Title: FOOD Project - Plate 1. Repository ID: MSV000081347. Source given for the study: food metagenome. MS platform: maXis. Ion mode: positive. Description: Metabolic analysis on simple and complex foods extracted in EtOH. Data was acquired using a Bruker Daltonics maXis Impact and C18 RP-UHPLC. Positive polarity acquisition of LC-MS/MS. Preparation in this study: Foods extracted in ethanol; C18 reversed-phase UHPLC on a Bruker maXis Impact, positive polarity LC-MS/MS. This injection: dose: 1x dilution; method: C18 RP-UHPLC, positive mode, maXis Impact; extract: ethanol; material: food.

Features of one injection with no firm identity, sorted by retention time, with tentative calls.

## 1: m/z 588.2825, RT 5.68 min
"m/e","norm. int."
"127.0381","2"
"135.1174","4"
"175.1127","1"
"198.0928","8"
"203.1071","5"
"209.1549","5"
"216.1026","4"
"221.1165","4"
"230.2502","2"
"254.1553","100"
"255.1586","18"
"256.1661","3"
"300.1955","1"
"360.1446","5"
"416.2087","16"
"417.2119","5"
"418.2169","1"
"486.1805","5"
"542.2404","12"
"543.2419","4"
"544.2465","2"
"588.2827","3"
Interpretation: Best ion formula, uncertain: C31H42NO10+. Another ion of the same compound would help confirm this.
Peak formulas, by exact mass: 198.0928 C13H12NO+; 203.1071 C13H15O2+; 209.1549 C13H21O2+; 254.1553 C17H20NO+; 360.1446 C19H22NO6+; 416.2087 C23H30NO6+ loss of C8H12O4; 486.1805 C25H28NO9+ loss of C6H14O; 542.2404 C29H36NO9+ loss of C2H6O; 588.2827 C31H42NO10+ (precursor)

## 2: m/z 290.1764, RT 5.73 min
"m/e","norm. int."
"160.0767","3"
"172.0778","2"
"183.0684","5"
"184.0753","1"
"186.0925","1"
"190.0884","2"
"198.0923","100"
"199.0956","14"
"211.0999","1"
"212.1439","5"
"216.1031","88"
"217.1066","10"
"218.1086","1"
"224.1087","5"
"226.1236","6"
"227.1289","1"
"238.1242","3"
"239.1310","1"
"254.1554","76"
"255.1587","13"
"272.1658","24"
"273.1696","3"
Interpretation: Ion formula C17H24NO3+; adduct and structure open.
Peak formulas, by exact mass: 212.1439 C15H18N+ loss of C2H6O3; 216.1031 C13H14NO2+ loss of C4H10O; 224.1087 C15H14NO+ loss of C2H10O2; 226.1236 C15H16NO+ loss of C2H8O2; 254.1554 C17H20NO+ loss of 2 H2O; 272.1658 C17H22NO2+ loss of H2O

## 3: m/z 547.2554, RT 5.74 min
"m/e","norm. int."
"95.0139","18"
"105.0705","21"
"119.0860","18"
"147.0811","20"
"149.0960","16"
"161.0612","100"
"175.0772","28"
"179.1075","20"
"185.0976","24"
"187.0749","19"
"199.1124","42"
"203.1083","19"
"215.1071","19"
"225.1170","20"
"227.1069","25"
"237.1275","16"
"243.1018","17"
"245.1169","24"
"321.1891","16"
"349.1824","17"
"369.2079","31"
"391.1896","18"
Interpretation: Best ion formula, uncertain: C29H39O10+.
Peak formulas, by exact mass: 95.0139 C5H3O2+; 105.0705 C8H9+; 119.0860 C9H11+; 147.0811 C10H11O+; 149.0960 C10H13O+; 161.0612 C10H9O2+; 175.0772 C11H11O2+; 179.1075 C11H15O2+; 185.0976 C13H13O+; 187.0749 C12H11O2+; 199.1124 C14H15O+; 203.1083 C13H15O2+; 215.1071 C14H15O2+; 227.1069 C15H15O2+; 237.1275 C17H17O+; 243.1018 C15H15O3+; 245.1169 C15H17O3+; 349.1824 C23H25O3+ loss of C6H14O7; 369.2079 C23H29O4+ loss of C6H10O6

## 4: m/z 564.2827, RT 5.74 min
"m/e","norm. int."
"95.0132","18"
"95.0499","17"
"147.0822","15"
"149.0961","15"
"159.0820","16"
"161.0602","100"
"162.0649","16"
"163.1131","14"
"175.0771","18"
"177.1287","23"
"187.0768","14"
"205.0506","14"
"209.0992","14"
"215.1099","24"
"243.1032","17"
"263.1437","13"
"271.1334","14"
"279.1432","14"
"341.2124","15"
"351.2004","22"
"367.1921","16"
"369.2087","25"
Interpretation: Best ion formula, uncertain: C29H42NO10+.
Peak formulas, by exact mass: 95.0132 C5H3O2+; 95.0499 C6H7O+; 147.0822 C10H11O+; 149.0961 C10H13O+; 159.0820 C11H11O+; 161.0602 C10H9O2+; 163.1131 C11H15O+; 175.0771 C11H11O2+; 177.1287 C12H17O+; 187.0768 C12H11O2+; 205.0506 C11H9O4+; 243.1032 C15H15O3+; 263.1437 C19H19O+; 271.1334 C17H19O3+; 279.1432 C12H23O7+; 341.2124 C22H29O3+; 367.1921 C23H27O4+ loss of C6H15NO6; 369.2087 C23H29O4+ loss of C6H13NO6

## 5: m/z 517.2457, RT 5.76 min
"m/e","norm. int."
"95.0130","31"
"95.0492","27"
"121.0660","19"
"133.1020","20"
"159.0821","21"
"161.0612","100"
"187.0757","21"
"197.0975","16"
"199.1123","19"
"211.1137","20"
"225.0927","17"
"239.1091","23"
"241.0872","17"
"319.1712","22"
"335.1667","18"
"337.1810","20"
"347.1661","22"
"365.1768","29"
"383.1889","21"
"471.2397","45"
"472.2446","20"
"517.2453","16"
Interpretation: C28H37O9+; most likely C28H36O9 as [M+H]+. No structure assigned.
Peak formulas, by exact mass: 95.0130 C5H3O2+; 95.0492 C6H7O+; 121.0660 C8H9O+; 133.1020 C10H13+; 159.0821 C11H11O+; 161.0612 C10H9O2+; 187.0757 C12H11O2+; 197.0975 C14H13O+; 199.1123 C14H15O+; 211.1137 C15H15O+; 225.0927 C15H13O2+; 239.1091 C16H15O2+; 241.0872 C15H13O3+; 319.1712 C22H23O2+ loss of C6H14O7; 335.1667 C22H23O3+ loss of C6H14O6; 337.1810 C22H25O3+ loss of C6H12O6; 365.1768 C23H25O4+ loss of C5H12O5; 383.1889 C23H27O5+ loss of C5H10O4; 471.2397 C27H35O7+ loss of CH2O2; 517.2453 C28H37O9+ (precursor)

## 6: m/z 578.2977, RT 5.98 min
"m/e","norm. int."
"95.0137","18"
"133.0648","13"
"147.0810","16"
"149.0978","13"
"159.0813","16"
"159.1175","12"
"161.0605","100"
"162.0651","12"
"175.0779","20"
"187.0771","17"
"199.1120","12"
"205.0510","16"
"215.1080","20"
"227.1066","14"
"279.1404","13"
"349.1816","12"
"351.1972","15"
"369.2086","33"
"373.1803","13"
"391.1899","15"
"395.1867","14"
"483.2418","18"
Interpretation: C30H44NO10+; most likely C30H40O10 as [M+NH4]+. No structure assigned.
Peak formulas, by exact mass: 95.0137 C5H3O2+; 133.0648 C9H9O+; 147.0810 C10H11O+; 149.0978 C10H13O+; 159.0813 C11H11O+; 159.1175 C12H15+; 161.0605 C10H9O2+; 187.0771 C12H11O2+; 199.1120 C14H15O+; 205.0510 C11H9O4+; 215.1080 C14H15O2+; 227.1066 C15H15O2+; 279.1404 C19H19O2+; 351.1972 C23H27O3+; 369.2086 C23H29O4+; 483.2418 C28H35O7+ loss of C2H9NO3

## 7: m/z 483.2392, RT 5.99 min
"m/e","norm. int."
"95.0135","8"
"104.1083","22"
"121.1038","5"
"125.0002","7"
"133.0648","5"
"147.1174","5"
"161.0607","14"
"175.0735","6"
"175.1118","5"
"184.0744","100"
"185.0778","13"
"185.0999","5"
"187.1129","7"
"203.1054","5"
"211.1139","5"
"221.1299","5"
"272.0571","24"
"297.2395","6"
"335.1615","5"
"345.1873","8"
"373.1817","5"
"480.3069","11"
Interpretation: Low-mass fragments fit 147.1174 C11H15+, 104.1083 C5H14NO+, 95.0135 C5H3O2+. Often a marker: 104.1083 (choline); isomers are possible.

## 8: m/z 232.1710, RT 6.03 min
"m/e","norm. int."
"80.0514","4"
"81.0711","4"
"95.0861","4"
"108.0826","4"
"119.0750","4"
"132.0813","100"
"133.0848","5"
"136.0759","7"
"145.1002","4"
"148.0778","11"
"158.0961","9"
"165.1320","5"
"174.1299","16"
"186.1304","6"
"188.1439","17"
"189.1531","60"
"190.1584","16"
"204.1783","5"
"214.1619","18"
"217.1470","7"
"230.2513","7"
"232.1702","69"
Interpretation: Best ion formula, uncertain: C15H22NO+. The call may need more than this one scan.
Peak formulas, by exact mass: 81.0711 C6H9+ loss of C9H13NO; 95.0861 C7H11+ loss of C8H11NO; 132.0813 C9H10N+ loss of C6H12O; 136.0759 C8H10NO+ loss of C7H12; 158.0961 C11H12N+ loss of C4H10O; 188.1439 C13H18N+ loss of C2H4O; 189.1531 C13H19N+•; 232.1702 C15H22NO+ (precursor)

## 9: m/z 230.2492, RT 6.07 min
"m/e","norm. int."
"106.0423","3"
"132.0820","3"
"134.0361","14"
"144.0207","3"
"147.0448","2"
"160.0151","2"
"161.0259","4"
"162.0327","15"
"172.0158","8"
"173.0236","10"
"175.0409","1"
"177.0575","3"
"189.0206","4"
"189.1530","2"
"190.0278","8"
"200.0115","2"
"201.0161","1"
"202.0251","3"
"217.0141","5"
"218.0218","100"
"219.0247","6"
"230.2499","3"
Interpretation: Best ion formula, uncertain: C14H32NO+. Some main peaks are unassigned, so the spectrum may be mixed.

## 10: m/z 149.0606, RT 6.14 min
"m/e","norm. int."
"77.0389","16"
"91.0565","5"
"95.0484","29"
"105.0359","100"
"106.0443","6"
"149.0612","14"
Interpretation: Best ion formula, uncertain: C9H9O2+. The call may need more than this one scan. Some main peaks are unassigned, so the spectrum may be mixed.

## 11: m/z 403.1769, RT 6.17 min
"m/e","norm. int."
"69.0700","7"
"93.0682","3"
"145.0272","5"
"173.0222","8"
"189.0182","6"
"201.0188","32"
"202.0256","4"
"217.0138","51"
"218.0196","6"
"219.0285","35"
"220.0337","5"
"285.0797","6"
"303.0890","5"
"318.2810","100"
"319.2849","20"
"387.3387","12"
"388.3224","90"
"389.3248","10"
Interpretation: Best ion formula, uncertain: C22H27O7+. Some main peaks are unassigned, so the spectrum may be mixed.

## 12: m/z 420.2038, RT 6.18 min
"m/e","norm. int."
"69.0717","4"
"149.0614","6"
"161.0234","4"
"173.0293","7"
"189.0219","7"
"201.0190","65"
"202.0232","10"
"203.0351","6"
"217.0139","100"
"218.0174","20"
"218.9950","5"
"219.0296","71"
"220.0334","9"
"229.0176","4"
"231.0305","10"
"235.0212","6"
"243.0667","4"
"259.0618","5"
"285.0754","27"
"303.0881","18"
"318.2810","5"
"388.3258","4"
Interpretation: Best ion formula, uncertain: C22H30NO7+.
Peak formulas, by exact mass: 149.0614 C9H9O2+; 161.0234 C9H5O3+; 203.0351 C11H7O4+; 219.0296 C11H7O5+; 231.0305 C12H7O5+ loss of C10H23NO2; 259.0618 C14H11O5+ loss of C8H19NO2; 303.0881 C16H15O6+ loss of C6H15NO

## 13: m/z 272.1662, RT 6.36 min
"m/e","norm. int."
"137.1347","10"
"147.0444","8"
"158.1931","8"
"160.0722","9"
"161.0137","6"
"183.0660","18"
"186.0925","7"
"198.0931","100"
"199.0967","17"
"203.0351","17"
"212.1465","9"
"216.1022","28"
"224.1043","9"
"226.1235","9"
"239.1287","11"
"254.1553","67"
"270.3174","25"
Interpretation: Losses from the precursor: H2O to 254.1553, C4H8 to 216.1022. Candidate ion formulas, none certain: C17H22NO2+, score 0.92. If right, neutral C17H21NO2, [M+H]+. If C17H22NO2+: assigned ions: 254.1553 C17H20NO+, 226.1235 C15H16NO+, 216.1022 C13H14NO2+, 198.0931 C13H12NO+, 186.0925 C12H12NO+, 147.0444 C9H7O2+.

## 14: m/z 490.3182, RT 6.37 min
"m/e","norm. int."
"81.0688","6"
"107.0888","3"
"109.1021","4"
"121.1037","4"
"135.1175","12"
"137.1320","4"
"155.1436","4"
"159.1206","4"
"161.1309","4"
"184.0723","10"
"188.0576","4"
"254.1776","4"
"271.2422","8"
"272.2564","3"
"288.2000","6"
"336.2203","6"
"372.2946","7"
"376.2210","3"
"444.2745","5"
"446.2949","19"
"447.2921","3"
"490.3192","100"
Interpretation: Losses from the precursor: C2H6O to 444.2745. Low-mass fragments fit 135.1175 C10H15+, 109.1021 C8H13+.

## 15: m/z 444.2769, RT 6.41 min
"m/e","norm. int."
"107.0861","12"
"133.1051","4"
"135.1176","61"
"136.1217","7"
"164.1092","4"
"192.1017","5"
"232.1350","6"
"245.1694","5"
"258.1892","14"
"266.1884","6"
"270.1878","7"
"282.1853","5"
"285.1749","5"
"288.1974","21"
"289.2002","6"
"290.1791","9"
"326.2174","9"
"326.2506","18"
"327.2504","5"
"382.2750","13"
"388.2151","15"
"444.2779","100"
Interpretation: Best ion formula, uncertain: C26H38NO5+.
Peak formulas, by exact mass: 107.0861 C8H11+; 135.1176 C10H15+; 192.1017 C11H14NO2+; 232.1350 C14H18NO2+; 266.1884 C16H26O3+•; 270.1878 C18H24NO+ loss of C8H14O4; 282.1853 C19H24NO+ loss of C7H14O4; 288.1974 C18H26NO2+ loss of C8H12O3; 326.2506 C22H32NO+ loss of C4H6O4; 382.2750 C25H36NO2+ loss of CH2O3; 388.2151 C22H30NO5+ loss of C4H8; 444.2779 C26H38NO5+ (precursor)

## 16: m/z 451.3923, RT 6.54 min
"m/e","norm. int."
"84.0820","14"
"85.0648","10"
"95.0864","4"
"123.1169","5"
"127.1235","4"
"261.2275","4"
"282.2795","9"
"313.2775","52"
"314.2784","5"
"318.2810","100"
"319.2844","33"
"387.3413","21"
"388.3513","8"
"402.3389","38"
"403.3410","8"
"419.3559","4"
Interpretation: Candidate ion formulas, none certain: C27H51N2O3+, score 0.63. If right, neutral C27H50N2O3, [M+H]+. If C27H51N2O3+: fragments: 402.3389 C26H44NO2+, 387.3413 C25H43N2O+, 318.2810 C21H36NO+, 282.2795 C18H36NO+, 123.1169 C9H15+, 85.0648 C5H9O+, 84.0820 C5H10N+.

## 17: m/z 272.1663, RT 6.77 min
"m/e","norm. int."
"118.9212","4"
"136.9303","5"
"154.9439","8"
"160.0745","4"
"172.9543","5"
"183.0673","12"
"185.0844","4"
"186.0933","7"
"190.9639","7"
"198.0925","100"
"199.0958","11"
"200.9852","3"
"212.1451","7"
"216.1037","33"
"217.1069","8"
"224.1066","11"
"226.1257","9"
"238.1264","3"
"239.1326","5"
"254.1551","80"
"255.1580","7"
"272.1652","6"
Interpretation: C17H22NO2+; most likely C17H21NO2 as [M+H]+. No structure assigned.
Peak formulas, by exact mass: 186.0933 C12H12NO+ loss of C5H10O; 198.0925 C13H12NO+ loss of C4H10O; 212.1451 C15H18N+ loss of C2H4O2; 216.1037 C13H14NO2+ loss of C4H8; 224.1066 C15H14NO+ loss of C2H8O; 254.1551 C17H20NO+ loss of H2O; 272.1652 C17H22NO2+ (precursor)

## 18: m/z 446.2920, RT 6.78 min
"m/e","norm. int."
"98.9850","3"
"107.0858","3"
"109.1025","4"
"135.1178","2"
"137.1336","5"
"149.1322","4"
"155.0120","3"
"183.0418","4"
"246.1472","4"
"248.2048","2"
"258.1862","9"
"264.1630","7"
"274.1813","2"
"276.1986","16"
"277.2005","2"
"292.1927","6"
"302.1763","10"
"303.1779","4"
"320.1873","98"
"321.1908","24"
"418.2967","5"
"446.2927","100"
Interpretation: Best ion formula, uncertain: C26H40NO5+.
Peak formulas, by exact mass: 137.1336 C10H17+; 258.1862 C17H24NO+ loss of C9H16O4; 276.1986 C17H26NO2+ loss of C9H14O3; 292.1927 C17H26NO3+ loss of C9H14O2; 302.1763 C18H24NO3+ loss of C8H16O2; 320.1873 C18H26NO4+ loss of C8H14O; 418.2967 C25H40NO4+ loss of CO; 446.2927 C26H40NO5+ (precursor)

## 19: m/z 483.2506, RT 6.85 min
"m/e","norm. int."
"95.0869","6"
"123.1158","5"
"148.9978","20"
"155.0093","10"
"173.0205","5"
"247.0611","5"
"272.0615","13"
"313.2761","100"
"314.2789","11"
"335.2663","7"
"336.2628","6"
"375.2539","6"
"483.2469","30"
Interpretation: C23H41NaO7P+; most likely C23H41O7P as [M+Na]+. No structure assigned.
Ranked candidates for C23H41O7P [M+Na]+: CCC=CCC=CCC=CCCCCCCCC(=O)OCC(O)COP(=O)(O)OCC (49%); not listed (51%)
Peak formulas, by exact mass: 95.0869 C7H11+; 148.9978 C2H7NaO4P+; 313.2761 C19H37O3+ loss of C4H4NaO4P; 483.2469 C23H41NaO7P+ (precursor)

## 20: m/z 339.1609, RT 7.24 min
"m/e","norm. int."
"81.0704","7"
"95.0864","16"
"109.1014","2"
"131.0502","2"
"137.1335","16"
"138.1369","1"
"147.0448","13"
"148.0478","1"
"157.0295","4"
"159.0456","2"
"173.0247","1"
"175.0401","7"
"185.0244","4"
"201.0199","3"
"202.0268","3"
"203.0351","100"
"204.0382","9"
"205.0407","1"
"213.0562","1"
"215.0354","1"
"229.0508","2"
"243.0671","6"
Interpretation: [M+H]+ of C21H22O4; probably 8-geranyloxypsoralen, CC(C)=CCCC(C)=CCOc1c2occc2cc2ccc(=O)oc12 or a near isomer. Class: Coumarins and derivatives.
Ranked candidates for C21H22O4 [M+H]+: 8-geranyloxypsoralen, CC(C)=CCCC(C)=CCOc1c2occc2cc2ccc(=O)oc12 (26%); CC1=C(COc2c3occc3cc3ccc(=O)oc23)CC(C)(C)CC1 (8%); not listed (66%)
Peak formulas, by exact mass: 81.0704 C6H9+; 95.0864 C7H11+; 137.1335 C10H17+; 147.0448 C9H7O2+ loss of C12H16O2; 175.0401 C10H7O3+ loss of C11H16O; 203.0351 C11H7O4+ loss of C10H16; 243.0671 C14H11O4+ loss of C7H12

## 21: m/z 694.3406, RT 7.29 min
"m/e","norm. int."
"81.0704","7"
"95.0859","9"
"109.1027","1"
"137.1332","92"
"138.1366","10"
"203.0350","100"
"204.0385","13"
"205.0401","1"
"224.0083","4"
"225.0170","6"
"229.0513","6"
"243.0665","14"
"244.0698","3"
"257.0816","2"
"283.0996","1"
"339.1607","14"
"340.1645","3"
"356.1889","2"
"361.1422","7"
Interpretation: [2M+NH4]+ of C21H22O4; best candidate, uncertain: 8-geranyloxypsoralen, CC(C)=CCCC(C)=CCOc1c2occc2cc2ccc(=O)oc12. Another ion of the same compound would help confirm this.
Peak formulas, by exact mass: 81.0704 C6H9+; 95.0859 C7H11+; 137.1332 C10H17+; 203.0350 C11H7O4+; 229.0513 C13H9O4+; 243.0665 C14H11O4+; 339.1607 C21H23O4+

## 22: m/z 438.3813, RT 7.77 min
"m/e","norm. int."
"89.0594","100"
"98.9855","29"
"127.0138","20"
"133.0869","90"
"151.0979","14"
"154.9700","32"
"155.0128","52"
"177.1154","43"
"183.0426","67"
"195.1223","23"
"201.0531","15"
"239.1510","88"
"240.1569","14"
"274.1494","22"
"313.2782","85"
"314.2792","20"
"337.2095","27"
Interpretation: C23H52NO6+; most likely C23H48O6 as [M+NH4]+. No structure assigned.
